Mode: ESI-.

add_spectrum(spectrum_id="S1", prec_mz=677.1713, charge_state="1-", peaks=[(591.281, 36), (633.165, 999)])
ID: Formula candidates: C39H28F3N2O4S- (score 0.24, explains 81%). Retention 51.7 min. CE 35.

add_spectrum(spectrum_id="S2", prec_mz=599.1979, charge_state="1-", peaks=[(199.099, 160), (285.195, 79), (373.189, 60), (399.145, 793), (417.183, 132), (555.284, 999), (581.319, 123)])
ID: Best ion formula, uncertain: C27H35O15-. A better scan would help confirm this. Some main peaks are unassigned, so the spectrum may be mixed. Retention 51.8 min. CE 35.

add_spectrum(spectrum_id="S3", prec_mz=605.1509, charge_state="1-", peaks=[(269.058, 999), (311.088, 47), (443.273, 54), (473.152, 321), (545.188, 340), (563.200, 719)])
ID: Best ion formula, uncertain: C28H29O15-. A better scan would help confirm this. Some main peaks are unassigned, so the spectrum may be mixed. Retention 51.8 min. CE 35.

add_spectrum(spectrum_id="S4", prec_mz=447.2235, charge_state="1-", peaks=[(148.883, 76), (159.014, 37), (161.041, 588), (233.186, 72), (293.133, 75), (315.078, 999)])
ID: Best ion formula, uncertain: C21H35O10-. This ion alone may not settle the call. Some main peaks are unassigned, so the spectrum may be mixed. Retention 51.9 min. CE 35.

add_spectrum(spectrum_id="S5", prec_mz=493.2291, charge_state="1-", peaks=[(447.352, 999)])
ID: Best ion formula, uncertain: C22H37O12-. A better scan would help confirm this. Some main peaks are unassigned, so the spectrum may be mixed. Retention 51.9 min. CE 35.

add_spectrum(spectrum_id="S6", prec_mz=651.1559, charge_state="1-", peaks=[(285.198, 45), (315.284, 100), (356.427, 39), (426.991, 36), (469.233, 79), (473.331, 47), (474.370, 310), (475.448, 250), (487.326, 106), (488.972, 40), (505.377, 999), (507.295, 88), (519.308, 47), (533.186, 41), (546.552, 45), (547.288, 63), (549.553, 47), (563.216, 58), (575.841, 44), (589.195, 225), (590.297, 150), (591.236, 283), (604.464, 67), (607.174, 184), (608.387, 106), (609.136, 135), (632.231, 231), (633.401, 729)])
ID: Best ion formula, uncertain: C29H31O17-. A better scan would help confirm this. Some main peaks are unassigned, so the spectrum may be mixed. Retention 52.1 min. CE 35.

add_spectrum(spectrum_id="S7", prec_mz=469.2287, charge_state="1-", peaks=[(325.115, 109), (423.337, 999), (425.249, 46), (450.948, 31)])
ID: Composition C20H37O12-; not identified further. This ion alone may not settle the call. Some main peaks are unassigned, so the spectrum may be mixed. Retention 52.3 min. CE 35.

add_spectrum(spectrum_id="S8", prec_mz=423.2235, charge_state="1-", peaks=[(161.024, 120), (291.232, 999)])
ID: Composition C19H35O10-; not identified further. A better scan would help confirm this. Some main peaks are unassigned, so the spectrum may be mixed. Retention 52.3 min. CE 35.

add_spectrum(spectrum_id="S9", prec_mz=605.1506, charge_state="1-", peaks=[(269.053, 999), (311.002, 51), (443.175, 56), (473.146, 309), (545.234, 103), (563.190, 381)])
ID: Best ion formula, uncertain: C28H29O15-. Retention 52.3 min. CE 35.

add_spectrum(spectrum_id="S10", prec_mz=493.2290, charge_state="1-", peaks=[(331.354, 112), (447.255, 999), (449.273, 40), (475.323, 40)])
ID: Best ion formula, uncertain: C22H37O12-. A better scan would help confirm this. Some main peaks are unassigned, so the spectrum may be mixed. Retention 52.5 min. CE 35.

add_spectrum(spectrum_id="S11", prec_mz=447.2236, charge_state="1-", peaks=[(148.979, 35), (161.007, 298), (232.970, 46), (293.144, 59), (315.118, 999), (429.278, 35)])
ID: Best ion formula, uncertain: C21H35O10-. This ion alone may not settle the call. Some main peaks are unassigned, so the spectrum may be mixed. Retention 52.5 min. CE 35.

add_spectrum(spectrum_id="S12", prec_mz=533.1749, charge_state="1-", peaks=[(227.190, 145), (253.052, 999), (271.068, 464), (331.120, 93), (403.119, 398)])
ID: Formula candidates: C29H29N2O6S- (score 0.20, explains 91%); C20H29N4O13- (score 0.09, explains 94%); C17H33N4O13S- (score 0.08, explains 97%). Retention 53.0 min. CE 35.

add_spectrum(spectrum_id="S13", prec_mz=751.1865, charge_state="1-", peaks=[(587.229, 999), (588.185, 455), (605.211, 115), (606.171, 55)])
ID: Composition C37H35O17-; not identified further. A better scan would help confirm this. (p = 0.91). Retention 53.1 min. CE 35.

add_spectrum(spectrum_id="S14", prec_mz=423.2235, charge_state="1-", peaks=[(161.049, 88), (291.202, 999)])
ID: Best ion formula, uncertain: C19H35O10-. A better scan would help confirm this. Retention 53.3 min. CE 35.

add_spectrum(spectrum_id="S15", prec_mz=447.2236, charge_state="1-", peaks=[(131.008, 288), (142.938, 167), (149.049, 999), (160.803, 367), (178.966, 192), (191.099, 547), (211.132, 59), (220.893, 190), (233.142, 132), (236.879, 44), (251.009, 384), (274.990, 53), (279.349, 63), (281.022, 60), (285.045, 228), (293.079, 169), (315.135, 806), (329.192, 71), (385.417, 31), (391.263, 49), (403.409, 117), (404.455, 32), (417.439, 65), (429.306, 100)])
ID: Best ion formula, uncertain: C21H35O10-. A better scan would help confirm this. Some main peaks are unassigned, so the spectrum may be mixed. Retention 53.3 min. CE 35.

add_spectrum(spectrum_id="S16", prec_mz=493.2291, charge_state="1-", peaks=[(313.308, 31), (331.345, 106), (405.344, 34), (447.188, 999, "C20H31O11- (C2H6O lost)"), (449.332, 37)])
ID: Best ion formula, uncertain: C22H37O12-. This ion alone may not settle the call. (p = 0.74). Retention 53.3 min. CE 35.

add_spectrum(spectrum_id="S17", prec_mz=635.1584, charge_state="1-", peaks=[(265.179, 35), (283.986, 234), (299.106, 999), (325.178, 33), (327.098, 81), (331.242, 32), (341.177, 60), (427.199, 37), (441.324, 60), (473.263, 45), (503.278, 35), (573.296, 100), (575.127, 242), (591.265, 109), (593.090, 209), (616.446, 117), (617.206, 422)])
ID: Best ion formula, uncertain: C29H31O16-. A better scan would help confirm this. Retention 53.4 min. CE 35.

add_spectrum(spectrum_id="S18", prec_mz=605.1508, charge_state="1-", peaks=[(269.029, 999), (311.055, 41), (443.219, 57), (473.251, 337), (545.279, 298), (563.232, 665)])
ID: Best ion formula, uncertain: C28H29O15-. A better scan would help confirm this. Some main peaks are unassigned, so the spectrum may be mixed. Retention 53.5 min. CE 35.

add_spectrum(spectrum_id="S19", prec_mz=589.1560, charge_state="1-", peaks=[(253.065, 999), (254.117, 99), (295.093, 180), (457.056, 50, "C25H13O9-"), (547.061, 102)])
ID: Best ion formula, uncertain: C28H29O14-. (p = 0.66). Retention 53.7 min. CE 35.

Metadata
Listed for the study as a whole: Petroselinum crispum, blank sample
Mass spectrometer: LTQ-FT (Thermo Fisher Scientific)
This injection: treatment: greenhouse grown, 15N labeled; tissue: shoot; organism: Petroselinum crispum
Project: LC-MS analysis of parsley
